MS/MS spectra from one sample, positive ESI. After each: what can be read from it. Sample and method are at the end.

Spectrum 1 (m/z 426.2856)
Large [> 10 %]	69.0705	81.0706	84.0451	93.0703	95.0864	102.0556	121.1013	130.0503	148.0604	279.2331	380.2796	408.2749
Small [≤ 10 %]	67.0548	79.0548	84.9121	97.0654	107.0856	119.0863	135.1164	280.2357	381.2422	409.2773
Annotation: By mass alone: 130.0503 C5H8NO3+, 121.1013 C9H13+, 107.0856 C8H11+, 102.0556 C4H8NO2+, 95.0864 C7H11+, 93.0703 C7H9+, 84.0451 C4H6NO+, 81.0706 C6H9+, 79.0548 C6H7+, 69.0705 C5H9+, 67.0548 C5H7+. Often a marker: 84.0451 (glutamate or glutamine fragment); isomers are possible. Formula: undetermined. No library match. Retention time: 1130 s.

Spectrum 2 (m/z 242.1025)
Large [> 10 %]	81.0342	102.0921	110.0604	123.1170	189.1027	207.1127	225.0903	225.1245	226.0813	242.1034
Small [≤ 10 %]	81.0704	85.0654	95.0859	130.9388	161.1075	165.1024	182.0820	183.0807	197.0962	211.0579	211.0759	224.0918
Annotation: Precursor loses C5H8O4 to 110.0604. By mass alone: 110.0604 C6H8NO+, 102.0921 C5H12NO+, 95.0859 C7H11+, 85.0654 C5H9O+, 81.0704 C6H9+, 81.0342 C5H5O+. Formula: undetermined. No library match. Retention time: 1141 s.

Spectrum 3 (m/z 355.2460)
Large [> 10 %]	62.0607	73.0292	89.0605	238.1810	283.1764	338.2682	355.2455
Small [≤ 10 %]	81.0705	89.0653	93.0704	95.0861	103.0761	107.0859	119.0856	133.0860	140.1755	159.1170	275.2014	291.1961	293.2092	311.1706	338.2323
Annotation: Likely formula C18H36O5 ([M+Na]+, ion C18H36NaO5+). Confidence 0.84. Retention time: 1145 s.
Peaks: m/z 73.0292 C3H5O2+; m/z 81.0705 C6H9+; m/z 93.0704 C7H9+; m/z 95.0861 C7H11+; m/z 103.0761 C5H11O2+; m/z 107.0859 C8H11+; m/z 119.0856 C9H11+; m/z 159.1170 C12H15+; m/z 293.2092 C16H30NaO3+; m/z 355.2455 C18H36NaO5+ (precursor)

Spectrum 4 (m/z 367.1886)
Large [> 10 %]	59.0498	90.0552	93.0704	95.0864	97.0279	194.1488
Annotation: Best ion formula, uncertain: C18H32KO5+. Another ion of the same compound would help confirm this. Confidence 0.67. Retention time: 1146 s.
Peaks: m/z 59.0498 C3H7O+; m/z 93.0704 C7H9+; m/z 95.0864 C7H11+; m/z 97.0279 C5H5O2+

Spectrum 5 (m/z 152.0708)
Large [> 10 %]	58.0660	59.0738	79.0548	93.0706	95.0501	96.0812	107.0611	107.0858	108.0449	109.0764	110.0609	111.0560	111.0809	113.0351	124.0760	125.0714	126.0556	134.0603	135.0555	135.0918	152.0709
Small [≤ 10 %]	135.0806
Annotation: The ion is C8H10NO2+. Retention time: 1147 s.

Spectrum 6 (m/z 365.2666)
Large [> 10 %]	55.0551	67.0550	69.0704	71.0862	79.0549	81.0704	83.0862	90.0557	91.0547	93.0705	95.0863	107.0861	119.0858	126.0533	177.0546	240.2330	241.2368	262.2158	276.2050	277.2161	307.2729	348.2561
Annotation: By mass alone: 119.0858 C9H11+, 107.0861 C8H11+, 95.0863 C7H11+, 93.0705 C7H9+, 91.0547 C7H7+, 90.0557 C3H8NO2+, 83.0862 C6H11+, 81.0704 C6H9+, 79.0549 C6H7+, 71.0862 C5H11+, 69.0704 C5H9+. Formula: undetermined. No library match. Retention time: 1150 s.

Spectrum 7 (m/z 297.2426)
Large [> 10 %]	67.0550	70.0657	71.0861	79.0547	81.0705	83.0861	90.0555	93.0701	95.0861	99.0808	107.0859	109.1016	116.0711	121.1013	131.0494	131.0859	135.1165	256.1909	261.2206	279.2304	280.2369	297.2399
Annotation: By mass alone: 121.1013 C9H13+, 109.1016 C8H13+, 107.0859 C8H11+, 99.0808 C6H11O+, 95.0861 C7H11+, 93.0701 C7H9+, 90.0555 C3H8NO2+, 83.0861 C6H11+, 81.0705 C6H9+, 79.0547 C6H7+, 71.0861 C5H11+, 70.0657 C4H8N+, 67.0550 C5H7+. Formula: undetermined. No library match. Retention time: 1151 s.

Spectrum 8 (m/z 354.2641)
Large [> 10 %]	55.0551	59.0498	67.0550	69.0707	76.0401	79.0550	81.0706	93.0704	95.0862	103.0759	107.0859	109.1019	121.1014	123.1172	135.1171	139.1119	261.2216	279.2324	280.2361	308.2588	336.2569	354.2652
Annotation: Tentatively the lipid FA 18:2;O amide of glycine (C20H35NO4, [M+H]+). Confidence 0.69. Retention time: 1159 s.
Peaks: m/z 55.0551 C4H7+; m/z 59.0498 C3H7O+; m/z 67.0550 C5H7+; m/z 69.0707 C5H9+; m/z 76.0401 C2H6NO2+; m/z 79.0550 C6H7+; m/z 81.0706 C6H9+; m/z 93.0704 C7H9+; m/z 95.0862 C7H11+; m/z 103.0759 C5H11O2+; m/z 107.0859 C8H11+; m/z 109.1019 C8H13+; m/z 121.1014 C9H13+; m/z 123.1172 C9H15+; m/z 135.1171 C10H15+; m/z 139.1119 C9H15O+; m/z 261.2216 C18H29O+; m/z 279.2324 C18H31O2+; m/z 308.2588 C19H34NO2+; m/z 354.2652 C20H36NO4+ (precursor)

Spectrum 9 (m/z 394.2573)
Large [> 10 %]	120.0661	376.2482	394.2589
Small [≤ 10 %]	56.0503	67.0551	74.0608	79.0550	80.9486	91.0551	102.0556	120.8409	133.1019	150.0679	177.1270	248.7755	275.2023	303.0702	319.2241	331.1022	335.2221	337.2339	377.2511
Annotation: Precursor loses H2O to 376.2482. By mass alone: 133.1019 C10H13+, 120.0661 C4H10NO3+, 102.0556 C4H8NO2+, 79.0550 C6H7+, 74.0608 C3H8NO+. Ranked ion formulas (unconfirmed): C20H37NNaO5+, score 0.16. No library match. Retention time: 1160 s.

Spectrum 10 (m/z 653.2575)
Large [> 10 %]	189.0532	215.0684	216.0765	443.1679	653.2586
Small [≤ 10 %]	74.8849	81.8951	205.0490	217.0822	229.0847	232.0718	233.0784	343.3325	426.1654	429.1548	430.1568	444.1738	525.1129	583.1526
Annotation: Likely formula C33H42O12 ([M+Na]+, ion C33H42NaO12+). Confidence 0.97. Retention time: 1160 s.
Peaks: m/z 189.0532 C9H10NaO3+; m/z 215.0684 C11H12NaO3+; m/z 216.0765 C11H13NaO3+•; m/z 229.0847 C12H14NaO3+; m/z 232.0718 C11H13NaO4+•; m/z 233.0784 C11H14NaO4+; m/z 429.1548 C21H26NaO8+; m/z 653.2586 C33H42NaO12+ (precursor)

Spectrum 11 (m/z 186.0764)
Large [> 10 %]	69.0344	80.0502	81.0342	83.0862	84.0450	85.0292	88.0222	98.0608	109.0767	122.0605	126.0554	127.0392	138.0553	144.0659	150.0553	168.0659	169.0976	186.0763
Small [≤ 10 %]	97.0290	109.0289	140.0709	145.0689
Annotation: The ion is C8H12NO4+. Confidence 1.00. Retention time: 1161 s.
Chance of each structure: N-Acetyl-D-Mannosamine, CC(=O)NC(C=O)C(O)C(O)C(O)CO as [M+H-2H2O]+: 0.22; 2-Acetamidoglucal, CC(=O)NC1=COC(CO)C(O)C1O as [M+H-H2O]+: 0.06; CC(=O)NC1C2OCC(O2)C(O)C1O as [M+H-H2O]+: 0.04; other: 0.68
Peaks: m/z 69.0344 C4H5O+; m/z 80.0502 C5H6N+; m/z 81.0342 C5H5O+; m/z 83.0862 C6H11+; m/z 84.0450 C4H6NO+; m/z 85.0292 C4H5O2+; m/z 97.0290 C5H5O2+; m/z 98.0608 C5H8NO+; m/z 109.0289 C6H5O2+; m/z 122.0605 C7H8NO+; m/z 126.0554 C6H8NO2+; m/z 127.0392 C6H7O3+; m/z 138.0553 C7H8NO2+; m/z 140.0709 C7H10NO2+; m/z 144.0659 C6H10NO3+; m/z 150.0553 C8H8NO2+; m/z 168.0659 C8H10NO3+; m/z 186.0763 C8H12NO4+ (precursor)

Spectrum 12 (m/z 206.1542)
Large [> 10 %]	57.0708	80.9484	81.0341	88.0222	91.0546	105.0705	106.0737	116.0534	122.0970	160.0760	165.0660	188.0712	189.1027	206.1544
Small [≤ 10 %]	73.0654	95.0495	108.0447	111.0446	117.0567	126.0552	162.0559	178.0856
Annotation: Likely formula C13H19NO ([M+H]+, ion C13H20NO+). Retention time: 1161 s.

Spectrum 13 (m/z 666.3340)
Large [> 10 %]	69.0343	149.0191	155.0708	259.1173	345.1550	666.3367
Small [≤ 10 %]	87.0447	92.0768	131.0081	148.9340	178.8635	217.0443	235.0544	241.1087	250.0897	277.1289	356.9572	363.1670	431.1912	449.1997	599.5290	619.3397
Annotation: Likely formula C30H48O15 ([M+NH4]+, ion C30H52NO15+). Likely class: Carboxylic acids and derivatives. Confidence 0.90. Retention time: 1164 s.
Chance of each structure for C30H48O15 [M+NH4]+: CCOC(=O)CC(C)OC(=O)CC(C)OC(=O)CC(C)OC(=O)CC(C)OC(=O)CC(C)OC(=O)CC(C)OC(=O)CC(C)O (in silico): 0.22; other: 0.78
Peaks: m/z 69.0343 C4H5O+; m/z 87.0447 C4H7O2+; m/z 155.0708 C8H11O3+; m/z 241.1087 C12H17O5+; m/z 277.1289 C12H21O7+; m/z 345.1550 C16H25O8+; m/z 363.1670 C16H27O9+; m/z 666.3367 C30H52NO15+ (precursor)

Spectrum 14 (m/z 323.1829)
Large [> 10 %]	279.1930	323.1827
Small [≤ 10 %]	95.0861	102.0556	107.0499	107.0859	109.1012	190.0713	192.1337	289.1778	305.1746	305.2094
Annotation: Precursor loses CO2 to 279.1930. By mass alone: 109.1012 C8H13+, 107.0859 C8H11+, 107.0499 C7H7O+, 102.0556 C4H8NO2+, 95.0861 C7H11+. Formula: undetermined. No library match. Retention time: 1167 s.

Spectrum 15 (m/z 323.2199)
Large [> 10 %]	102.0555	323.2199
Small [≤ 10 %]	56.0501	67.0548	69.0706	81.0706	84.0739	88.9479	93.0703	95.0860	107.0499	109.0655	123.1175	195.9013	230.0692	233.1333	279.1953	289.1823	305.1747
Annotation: Best ion formula, uncertain: C17H32NaO4+. The call may need more than this one scan. Retention time: 1169 s.

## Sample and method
Organism: Cyrtopodium glutiniferum
MS platform: Q Exactive Plus
Preparation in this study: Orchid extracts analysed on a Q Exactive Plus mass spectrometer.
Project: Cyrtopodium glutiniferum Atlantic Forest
